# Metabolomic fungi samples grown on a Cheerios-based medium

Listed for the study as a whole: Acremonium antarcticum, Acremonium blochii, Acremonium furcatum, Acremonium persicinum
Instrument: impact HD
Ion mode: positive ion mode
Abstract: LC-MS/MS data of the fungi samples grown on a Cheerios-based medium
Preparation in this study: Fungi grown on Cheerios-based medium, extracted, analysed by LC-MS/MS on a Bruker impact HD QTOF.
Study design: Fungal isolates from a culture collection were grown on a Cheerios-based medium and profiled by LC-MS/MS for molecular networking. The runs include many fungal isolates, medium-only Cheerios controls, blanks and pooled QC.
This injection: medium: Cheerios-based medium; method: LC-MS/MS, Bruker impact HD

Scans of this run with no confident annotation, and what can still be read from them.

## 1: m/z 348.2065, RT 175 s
135.0903 2 C8H11N2+
149.0712 1
149.1062 4 C9H13N2+ loss of C13H13NO
158.0943 1
163.0858 1
165.1003 1
184.1112 7 C13H14N+ loss of C9H12N2O
265.1193 2
278.1268 1
280.1437 46 C17H18N3O+ loss of C5H8
281.1466 8
320.2130 8 C21H26N3+ loss of CO
321.2160 2
348.2067 100 precursor
Best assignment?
Tentative composition C22H26N3O+.

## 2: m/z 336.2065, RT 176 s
91.0542 2 C7H7+
120.0561 2 C6H6N3+
121.0638 15 C8H9O+
130.0643 3 C9H8N+
138.1265 7 C9H16N+ loss of C12H10N2O
144.0804 6 C10H10N+ loss of C11H16N2O
160.1105 2 C11H14N+ loss of C10H12N2O
164.0942 3
170.0977 2
177.1366 5
179.0720 2
181.0639 2 C13H9O+ loss of C8H17N3
208.1136 3
225.1389 3 C15H17N2+ loss of C6H9NO
241.0834 2
259.0577 3
276.1632 4
291.1857 6 C20H23N2+ loss of CH3NO
299.0938 3
308.2109 5 C20H26N3+ loss of CO
309.2158 2
336.2065 100 precursor
Annotation?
Tentative composition C21H26N3O+. This scan alone may not settle the call.
Candidates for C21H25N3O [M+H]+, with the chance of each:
  CC1(C)c2[nH]c3ccccc3c2CC23CN4CCCC4(CC21)C(=O)N3: 15%
  other: 85%

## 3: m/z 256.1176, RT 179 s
88.0405 5
95.0824 6
106.0637 12 C7H8N+ loss of C5H10O5
107.0855 4 C8H11+ loss of C4H7NO5
109.0602 7
109.0969 7
111.0827 6
119.0842 5 C9H11+ loss of C3H7NO5
123.0791 15 C8H11O+ loss of C4H7NO4
135.0786 10
137.0948 16 C9H13O+ loss of C3H5NO4
138.0549 16 C7H8NO2+ loss of C5H10O3
139.0396 15 C7H7O3+ loss of C5H11NO2
139.0726 7
142.0491 100 C6H8NO3+ loss of C6H10O2
143.0518 4
149.0947 10 C10H13O+ loss of C2H5NO4
154.0480 7
167.1006 5
179.1085 5
196.1033 4
213.1105 45 C11H17O4+ loss of HNCO
Annotation?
Tentative composition C12H18NO5+.

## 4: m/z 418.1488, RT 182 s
119.0495 8 C8H7O+
120.0532 7
159.0402 5
175.0361 5
211.0722 5
225.0891 14 C15H13O2+ loss of C6H11NO6
226.0932 13 C7H16NO7+ loss of C14H8O
242.1162 9 C15H16NO2+ loss of C6H8O6
251.1037 34
255.1178 5 C20H15+ loss of CH9NO8
269.1158 100 C17H17O3+ loss of C4H7NO5
270.1178 15
279.1006 14 C18H15O3+ loss of C3H9NO5
284.1269 24 C17H18NO3+ loss of C4H6O5
286.1430 22 C17H20NO3+ loss of C4H4O5
287.1488 5
295.0939 13 C18H15O4+ loss of C3H9NO4
297.1118 5 C18H17O4+ loss of C3H7NO4
323.0853 8
328.1553 11 C19H22NO4+ loss of C2H2O4
341.1024 6 C19H17O6+ loss of C2H7NO2
382.1293 6 C21H20NO6+ loss of 2 H2O
Identity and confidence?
Tentative composition C21H24NO8+.

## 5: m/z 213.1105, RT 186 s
79.0536 11 C6H7+ loss of C5H10O4
83.0480 85 C5H7O+ loss of C6H10O3
91.0530 34 C7H7+ loss of C4H10O4
93.0685 10 C7H9+ loss of C4H8O4
97.0646 16 C6H9O+ loss of C5H8O3
105.0691 17 C8H9+ loss of C3H8O4
107.0842 30 C8H11+ loss of C3H6O4
111.0420 13
111.0805 16 C7H11O+ loss of C4H6O3
121.0620 11
125.0586 100 C7H9O2+ loss of C4H8O2
125.0937 19
135.0781 17
139.0380 58 C7H7O3+ loss of C4H10O
139.0739 14 C8H11O2+ loss of C3H6O2
141.0539 19 C7H9O3+ loss of C4H8O
153.0894 12 C9H13O2+ loss of C2H4O2
154.0610 25
167.0693 48 C9H11O3+ loss of C2H6O
184.0716 10
195.1001 20 C11H15O3+ loss of H2O
213.1113 24 precursor
Annotation?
Tentative composition C11H17O4+.

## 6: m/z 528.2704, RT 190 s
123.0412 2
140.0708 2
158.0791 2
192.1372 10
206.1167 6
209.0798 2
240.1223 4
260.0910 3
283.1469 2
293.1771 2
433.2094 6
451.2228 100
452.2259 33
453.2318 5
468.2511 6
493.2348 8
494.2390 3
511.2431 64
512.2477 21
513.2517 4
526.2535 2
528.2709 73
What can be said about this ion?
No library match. Ranked ion formulas (unconfirmed): C28H38N3O7+ 0.63. If C28H38N3O7+: fragments: 511.2431 C28H35N2O7+, 493.2348 C28H33N2O6+, 468.2511 C26H34N3O5+, 451.2228 C26H31N2O5+, 433.2094 C26H29N2O4+, 240.1223 C12H18NO4+, 206.1167 C12H16NO2+, 192.1372 C12H18NO+. Precursor loses NH3 to 511.2431.

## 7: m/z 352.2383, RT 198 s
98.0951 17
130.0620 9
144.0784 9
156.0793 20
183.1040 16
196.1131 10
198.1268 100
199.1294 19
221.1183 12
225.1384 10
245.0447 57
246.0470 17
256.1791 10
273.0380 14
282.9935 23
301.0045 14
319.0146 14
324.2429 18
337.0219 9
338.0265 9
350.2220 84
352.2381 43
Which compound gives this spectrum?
Tentative composition C22H30N3O+.

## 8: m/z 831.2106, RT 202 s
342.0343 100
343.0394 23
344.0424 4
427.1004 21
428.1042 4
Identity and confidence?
C40H40NaO18+; most likely C20H20O9 as [2M+Na]+. No structure assigned. Another ion of the same compound would help confirm this.

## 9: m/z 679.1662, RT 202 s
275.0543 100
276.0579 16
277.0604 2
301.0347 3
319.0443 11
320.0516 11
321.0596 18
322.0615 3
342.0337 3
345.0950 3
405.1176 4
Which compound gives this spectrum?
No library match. Ranked ion formulas (unconfirmed): C34H31O15+ 0.41.

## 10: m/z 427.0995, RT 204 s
97.0641 5 C6H9O+
113.0568 7 C4H10NaO2+
123.0763 6
183.1107 5
192.1342 5
193.0810 5
206.1176 7
217.1173 5
225.1074 5
259.0583 13
267.0992 6
273.0312 5
312.1241 6
342.0338 100
343.0331 16
362.9912 5
381.0980 5
What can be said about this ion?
C20H20NaO9+; most likely C20H20O9 as [M+Na]+. No structure assigned. Another ion of the same compound would help confirm this.

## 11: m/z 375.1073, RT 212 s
97.0625 8
203.0316 8
231.0287 22 C12H7O5+ loss of C7H12O3
232.0353 20
241.0137 25
247.0593 11 C13H11O5+ loss of C6H8O3
259.0231 35 C13H7O6+ loss of C6H12O2
259.0595 16 C14H11O5+ loss of C5H8O3
260.0293 28
261.0363 17
275.0546 100 C14H11O6+ loss of C5H8O2
276.0578 20
287.0533 9 C15H11O6+ loss of C4H8O2
290.0416 24
291.0497 11 C14H11O7+ loss of C5H8O
303.0509 27 C15H11O7+ loss of C4H8O
305.0655 51 C15H13O7+ loss of C4H6O
306.0708 9
313.0710 10 C17H13O6+ loss of C2H6O2
327.1226 21
355.1180 9
373.1275 27
Best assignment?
C19H19O8+; most likely C19H18O8 as [M+H]+. No structure assigned.
Candidates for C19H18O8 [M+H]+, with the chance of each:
  12-hydroxynorherqueinone, CC1=C(O)C(=O)c2c(O)c(O)c(O)c3c2C1=C1OC(C)C(C)(C)C1(O)C3=O: 10%
  other: 90%

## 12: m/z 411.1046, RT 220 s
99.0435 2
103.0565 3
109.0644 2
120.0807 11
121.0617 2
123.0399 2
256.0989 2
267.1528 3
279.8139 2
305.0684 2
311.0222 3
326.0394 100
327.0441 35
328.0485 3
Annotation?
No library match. Ranked ion formulas (unconfirmed): C18H23N2O5S2+ 0.15. Small ions: 120.0807 C8H10N+.

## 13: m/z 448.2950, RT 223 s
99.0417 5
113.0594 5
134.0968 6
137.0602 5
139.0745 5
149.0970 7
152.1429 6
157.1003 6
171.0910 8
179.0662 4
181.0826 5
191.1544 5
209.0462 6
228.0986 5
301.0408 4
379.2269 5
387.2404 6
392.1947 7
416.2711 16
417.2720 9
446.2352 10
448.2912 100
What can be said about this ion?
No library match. Formula: undetermined. Small ions: 152.1429 C10H18N+, 149.0970 C10H13O+, 134.0968 C9H12N+.

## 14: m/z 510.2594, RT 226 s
120.0797 6 C8H10N+
124.0378 3
156.0646 5 C7H10NO3+
190.1204 9
202.1218 4
219.1481 2
222.1115 13 C12H16NO3+
223.1150 2
265.1517 2
268.1330 3
338.1753 6 C21H24NO3+ loss of C7H12N2O3
339.1778 2
415.1985 2
433.2117 100 C26H29N2O4+ loss of C2H7NO2
434.2159 31
435.2231 12
436.2269 3
475.2227 5 C28H31N2O5+ loss of H2O + NH3
493.2321 48 C28H33N2O6+ loss of NH3
494.2363 18
495.2486 6
510.2593 40 precursor
What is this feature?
Tentative composition C28H36N3O6+.

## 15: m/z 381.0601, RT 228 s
123.0419 6
203.0316 5
239.0717 5
265.0472 5 C16H9O4+ loss of C4H4O4
267.0649 11 C16H11O4+ loss of C4H2O4
279.0630 10 C17H11O4+ loss of C3H2O4
283.0575 14 C16H11O5+ loss of C4H2O3
285.0726 5
293.0434 8 C17H9O5+ loss of C3H4O3
297.0735 7 C17H13O5+ loss of C3O3
307.0577 9 C18H11O5+ loss of C2H2O3
309.0734 5 C18H13O5+ loss of C2O3
311.0550 44 C17H11O6+ loss of C3H2O2
312.0586 9
325.0694 20 C18H13O6+ loss of C2O2
335.0547 100 C19H11O6+ loss of CH2O2
336.0576 23
337.0604 5
353.0641 95 C19H13O7+ loss of CO
354.0710 17
363.0472 13 C20H11O7+ loss of H2O
381.0623 21 precursor
Best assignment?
C20H13O8+; most likely C20H12O8 as [M+H]+. No structure assigned.

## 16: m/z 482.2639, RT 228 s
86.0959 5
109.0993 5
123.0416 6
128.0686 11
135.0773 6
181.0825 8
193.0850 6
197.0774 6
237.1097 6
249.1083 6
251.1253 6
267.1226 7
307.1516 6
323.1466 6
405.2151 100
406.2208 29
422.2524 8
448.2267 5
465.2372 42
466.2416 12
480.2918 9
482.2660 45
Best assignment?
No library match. Ranked ion formulas (unconfirmed): C27H36N3O5+ 0.69; C25H37N3NaO5+ 0.11. If C27H36N3O5+: fragments: 465.2372 C27H33N2O5+, 405.2151 C25H29N2O3+, 267.1226 C14H19O5+, 193.0850 C11H13O3+, 181.0825 C5H13N2O5+, 135.0773 C4H11N2O3+, 86.0959 C5H12N+. Precursor loses NH3 to 465.2372.

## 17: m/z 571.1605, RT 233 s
123.0392 14
215.0358 16
217.0482 25 C12H9O4+
259.0561 31
295.0962 13 C18H15O4+
311.1461 13
403.0783 40 C23H15O7+ loss of C9H12O3
404.0847 24
419.2350 30
431.0770 26 C24H15O8+ loss of C8H12O2
479.2513 13
483.1439 28 C29H23O7+ loss of C3H4O3
496.2796 32
501.1530 75 C29H25O8+ loss of C3H2O2
502.1583 33
511.1432 16
525.1514 26 C31H25O8+ loss of CH2O2
529.1514 100 C30H25O9+ loss of C2H2O
530.1514 34
531.1572 12
553.1500 27 C32H25O9+ loss of H2O
571.1619 21 precursor
Which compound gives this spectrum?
Tentative composition C32H27O10+.

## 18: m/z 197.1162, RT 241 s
79.0533 11 C6H7+ loss of C5H10O3
91.0533 36 C7H7+ loss of C4H10O3
93.0688 10 C7H9+ loss of C4H8O3
103.0531 14 C8H7+ loss of C3H10O3
105.0438 10
105.0687 16 C8H9+ loss of C3H8O3
109.0635 13 C7H9O+ loss of C4H8O2
117.0683 11 C9H9+ loss of C2H8O3
119.0841 61 C9H11+ loss of C2H6O3
121.0636 11 C8H9O+ loss of C3H8O2
123.0792 28 C8H11O+ loss of C3H6O2
125.0590 15 C7H9O2+ loss of C4H8O
136.0872 21
137.0946 19 C9H13O+ loss of C2H4O2
138.0668 14
139.0736 11
147.0788 16 C10H11O+ loss of CH6O2
151.1103 17 C10H15O+ loss of CH2O2
153.0529 15 C8H9O3+ loss of C3H8
167.0695 54 C9H11O3+ loss of C2H6
168.0770 72
197.1163 100 precursor
What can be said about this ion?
C11H17O3+; most likely C11H16O3 as [M+H]+. No structure assigned.

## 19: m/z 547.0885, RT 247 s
97.0660 5
109.0639 6
123.0391 9
123.0796 6
163.0716 6
209.0770 6
245.0451 9 C13H9O5+
261.0396 14 C13H9O6+
273.0340 10
274.0458 6
275.0549 100 C14H11O6+
276.0532 13
291.0482 15 C14H11O7+
301.0286 6
359.1096 16
388.0993 6
483.0695 13 C27H15O9+ loss of CH2O2 + H2O
501.0801 25 C27H17O10+ loss of CH2O2
511.0643 14 C28H15O10+ loss of 2 H2O
512.0706 8
529.0801 67
530.0800 28
Identity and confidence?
C28H19O12+; most likely C28H18O12 as [M+H]+. No structure assigned.
Candidates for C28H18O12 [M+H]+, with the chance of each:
  Luteosporin, CC1Cc2cc(O)c3c(c2C(=O)O1)C(=O)C(=O)C(C1=C(O)c2c(O)cc4c(c2C(=O)C1=O)C(=O)OC(C)C4)=C3O: 31%
  Bisnorxanthomegnin, CC1Cc2cc3c(c(O)c2C(=O)O1)C(O)=C(C1=C(O)c2c(cc4c(c2O)C(=O)OC(C)C4)C(=O)C1=O)C(=O)C3=O: 18%
  Verrulactone B, COc1cc(O)c2c(=O)oc3c(-c4c(O)c(O)cc5oc(=O)c6c(O)cc(OC)cc6c45)c(O)c(O)cc3c2c1: 8%
  other: 43%

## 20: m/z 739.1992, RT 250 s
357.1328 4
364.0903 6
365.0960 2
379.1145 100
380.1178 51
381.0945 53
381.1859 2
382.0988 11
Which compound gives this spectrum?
Tentative composition C38H36NaO14+.

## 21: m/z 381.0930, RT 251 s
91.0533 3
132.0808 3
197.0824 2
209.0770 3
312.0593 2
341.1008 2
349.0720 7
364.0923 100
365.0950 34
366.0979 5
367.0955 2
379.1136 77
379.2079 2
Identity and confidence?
Composition C19H18NaO7+; not identified further. Another ion of the same compound would help confirm this.

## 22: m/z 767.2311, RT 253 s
123.0462 3
123.0794 5 C8H11O+
193.0848 4 C11H13O3+
195.0993 4
209.0779 6 C9H14NaO4+
267.1203 4
326.0397 6
327.0469 6
335.0909 4
337.0683 6
373.1286 5 C20H21O7+
379.1136 7
380.1138 3
393.1842 4
395.1107 100
396.1108 20
397.0867 11
397.1848 4
399.1029 5
409.2271 4
413.1190 4
413.2078 3
What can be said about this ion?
Tentative composition C40H40NaO14+.
